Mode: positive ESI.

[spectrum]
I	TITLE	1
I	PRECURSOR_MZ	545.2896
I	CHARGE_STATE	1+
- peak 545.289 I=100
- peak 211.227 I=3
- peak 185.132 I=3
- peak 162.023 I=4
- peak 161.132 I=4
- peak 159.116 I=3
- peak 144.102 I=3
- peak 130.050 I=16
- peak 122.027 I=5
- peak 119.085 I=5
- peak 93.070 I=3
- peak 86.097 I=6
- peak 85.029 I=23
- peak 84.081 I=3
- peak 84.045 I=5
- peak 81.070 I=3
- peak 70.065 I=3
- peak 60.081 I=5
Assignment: Small ions: 144.102 C7H14NO2+, 130.050 C5H8NO3+, 119.085 C9H11+, 93.070 C7H9+, 86.097 C5H12N+, 85.029 C4H5O2+, 84.081 C5H10N+, 84.045 C4H6NO+, 81.070 C6H9+, 70.065 C4H8N+, 60.081 C3H10N+. Often a marker: 86.097 (leucine or isoleucine immonium), 85.029 (the acylcarnitine marker), 84.045 (glutamate or glutamine fragment); isomers are possible. No confident formula. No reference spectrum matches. tR 674 s. CE 30.

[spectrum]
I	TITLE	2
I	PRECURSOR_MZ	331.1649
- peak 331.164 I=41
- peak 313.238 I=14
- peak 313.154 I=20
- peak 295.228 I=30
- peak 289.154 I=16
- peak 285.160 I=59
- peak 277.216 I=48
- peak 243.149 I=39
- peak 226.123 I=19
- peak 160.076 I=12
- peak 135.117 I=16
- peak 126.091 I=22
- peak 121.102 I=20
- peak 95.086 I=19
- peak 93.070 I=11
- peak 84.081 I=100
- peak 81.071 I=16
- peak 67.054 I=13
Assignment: Precursor loses H2O to 313.154, C2H2O to 289.154, CH2O2 to 285.160. Small ions: 135.117 C10H15+, 126.091 C7H12NO+, 121.102 C9H13+, 95.086 C7H11+, 93.070 C7H9+, 84.081 C5H10N+, 67.054 C5H7+. Often a marker: 84.081 (lysine or pipecolate immonium); isomers are possible. No confident formula. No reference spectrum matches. tR 674 s. CE 30.

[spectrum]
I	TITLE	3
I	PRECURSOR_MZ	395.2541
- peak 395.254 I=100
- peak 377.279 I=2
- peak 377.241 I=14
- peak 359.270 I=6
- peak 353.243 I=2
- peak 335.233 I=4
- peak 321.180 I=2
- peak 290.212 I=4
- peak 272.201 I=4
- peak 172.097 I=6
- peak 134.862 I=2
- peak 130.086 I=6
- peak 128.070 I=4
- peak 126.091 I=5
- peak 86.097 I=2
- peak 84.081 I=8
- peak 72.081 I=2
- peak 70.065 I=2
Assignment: Precursor loses C2H2O to 353.243, C2H4O2 to 335.233. Small ions: 172.097 C8H14NO3+, 130.086 C6H12NO2+, 128.070 C6H10NO2+, 126.091 C7H12NO+, 86.097 C5H12N+, 84.081 C5H10N+, 72.081 C4H10N+, 70.065 C4H8N+. Often a marker: 84.081 (lysine or pipecolate immonium); isomers are possible. No confident formula. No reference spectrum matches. tR 677 s. CE 30.

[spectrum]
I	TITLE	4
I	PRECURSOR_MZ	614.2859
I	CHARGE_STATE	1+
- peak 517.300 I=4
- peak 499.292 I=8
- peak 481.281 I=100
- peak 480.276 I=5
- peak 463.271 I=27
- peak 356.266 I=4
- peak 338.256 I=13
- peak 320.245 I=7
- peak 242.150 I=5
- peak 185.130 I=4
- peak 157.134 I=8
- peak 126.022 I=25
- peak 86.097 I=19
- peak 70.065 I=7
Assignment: The ion is C26H49N2O10S2+. What was isolated is the M+1 isotope of that ion. tR 677 s. CE 30.

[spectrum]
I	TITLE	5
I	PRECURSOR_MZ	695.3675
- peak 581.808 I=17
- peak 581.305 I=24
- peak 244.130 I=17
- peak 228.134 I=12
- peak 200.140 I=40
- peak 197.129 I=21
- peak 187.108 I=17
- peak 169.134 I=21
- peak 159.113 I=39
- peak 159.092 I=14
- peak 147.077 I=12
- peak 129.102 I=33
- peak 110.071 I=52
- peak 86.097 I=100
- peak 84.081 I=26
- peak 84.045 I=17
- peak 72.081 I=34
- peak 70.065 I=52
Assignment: Small ions: 169.134 C9H17N2O+, 159.113 C7H15N2O2+, 147.077 C5H11N2O3+, 129.102 C6H13N2O+, 110.071 C5H8N3+, 86.097 C5H12N+, 84.081 C5H10N+, 72.081 C4H10N+, 70.065 C4H8N+. Often a marker: 110.071 (histidine immonium), 86.097 (leucine or isoleucine immonium), 84.081 (lysine or pipecolate immonium); isomers are possible. No confident formula. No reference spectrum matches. The spectrum may be mixed. tR 679 s. CE 30.

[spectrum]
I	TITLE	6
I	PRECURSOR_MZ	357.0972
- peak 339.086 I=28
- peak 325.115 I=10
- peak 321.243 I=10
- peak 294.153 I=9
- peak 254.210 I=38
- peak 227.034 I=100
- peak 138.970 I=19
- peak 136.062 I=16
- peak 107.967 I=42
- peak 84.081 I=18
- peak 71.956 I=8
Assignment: Precursor loses H2O to 339.086. Small ions: 136.062 C5H6N5+, 84.081 C5H10N+. Often a marker: 136.062 (protonated adenine), 84.081 (lysine or pipecolate immonium); isomers are possible. No confident formula. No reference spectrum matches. tR 680 s. CE 30.

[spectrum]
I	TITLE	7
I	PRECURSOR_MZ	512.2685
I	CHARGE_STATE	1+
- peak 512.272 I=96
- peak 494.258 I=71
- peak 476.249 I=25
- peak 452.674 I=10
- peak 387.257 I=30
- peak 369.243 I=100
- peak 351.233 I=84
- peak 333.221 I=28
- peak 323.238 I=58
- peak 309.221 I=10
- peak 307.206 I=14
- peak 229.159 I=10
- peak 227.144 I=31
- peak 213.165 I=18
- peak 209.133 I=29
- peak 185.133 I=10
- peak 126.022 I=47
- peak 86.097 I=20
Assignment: Precursor loses H2O to 494.258, 2 H2O to 476.249. No confident formula. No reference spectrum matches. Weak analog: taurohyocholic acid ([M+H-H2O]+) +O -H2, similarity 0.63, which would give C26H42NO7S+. tR 681 s. CE 30.

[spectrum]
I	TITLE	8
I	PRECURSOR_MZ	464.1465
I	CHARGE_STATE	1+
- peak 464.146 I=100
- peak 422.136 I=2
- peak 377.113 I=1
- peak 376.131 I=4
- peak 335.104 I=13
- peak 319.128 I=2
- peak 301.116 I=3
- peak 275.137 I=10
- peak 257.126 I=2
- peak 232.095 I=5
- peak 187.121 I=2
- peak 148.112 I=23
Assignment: Precursor loses C5H7NO3 to 335.104. Small ions: 148.112 C10H14N+. No confident formula. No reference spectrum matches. tR 682 s. CE 30.

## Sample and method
Mass spectrometer: Thermo Q Exactive Orbitrap
Study design: Mouse intestinal contents were profiled by untargeted metabolomics to see how enterotoxigenic Bacteroides fragilis and its toxin BFT change the gut metabolome.
Run details: run type: pooled QC; material: Feces; chromatography: Reversed phase; Thermo Hypersil GOLD aQ (100 x 2.1mm,1.9um)
Study: An anaerobic pathogen operates oxidative metabolism to colonize the inflamed intestine
